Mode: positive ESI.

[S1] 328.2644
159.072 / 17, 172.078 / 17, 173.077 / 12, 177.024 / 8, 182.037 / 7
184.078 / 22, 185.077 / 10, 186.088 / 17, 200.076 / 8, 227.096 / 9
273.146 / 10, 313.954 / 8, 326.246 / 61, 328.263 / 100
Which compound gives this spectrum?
Tentative composition C22H34NO+. A better scan would help confirm this. Eluted at 5.7 min.

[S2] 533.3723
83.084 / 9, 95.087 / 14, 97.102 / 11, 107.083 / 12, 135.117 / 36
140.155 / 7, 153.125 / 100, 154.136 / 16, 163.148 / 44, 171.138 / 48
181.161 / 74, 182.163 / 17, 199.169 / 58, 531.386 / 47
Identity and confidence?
Tentative composition C28H53O9+. A better scan would help confirm this. Some main peaks are unassigned, so the spectrum may be mixed. Eluted at 5.7 min.

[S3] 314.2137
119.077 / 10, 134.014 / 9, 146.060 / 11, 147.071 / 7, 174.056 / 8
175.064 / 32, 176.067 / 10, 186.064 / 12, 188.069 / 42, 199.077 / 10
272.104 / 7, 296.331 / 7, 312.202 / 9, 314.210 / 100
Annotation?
Tentative composition C20H28NO2+. A better scan would help confirm this. Estimated probability 0.77. Eluted at 5.8 min.
Peaks: 146.060 = C9H8NO+ | 174.056 = C10H8NO2+ | 188.069 = C11H10NO2+ | 199.077 = C13H11O2+ | 314.210 = C20H28NO2+ precursor
Chance of each structure for C20H27NO2 [M+H]+: 1-hydroxy-2-[(Z)-undec-4-enyl]quinolin-4-one, CCCCCCC=CCCCc1cc(=O)c2ccccc2n1O: 20% | 2-((Z)-undec-4'-enyl)-4-hydroxyquinoline N-oxide, CCCCCCC=CCCCc1cc(O)c2ccccc2[n+]1[O-]: 3% | not listed: 77%

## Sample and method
Sample origin: Pseudomonas aeruginosa
Mass spectrometer: microTOF LC
Preparation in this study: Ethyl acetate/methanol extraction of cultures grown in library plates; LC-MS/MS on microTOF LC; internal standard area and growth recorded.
Extract: ethyl acetate/methanol
Genotype: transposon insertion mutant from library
Strain: PA14
Study: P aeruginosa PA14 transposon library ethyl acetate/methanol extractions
Tags: proteomics
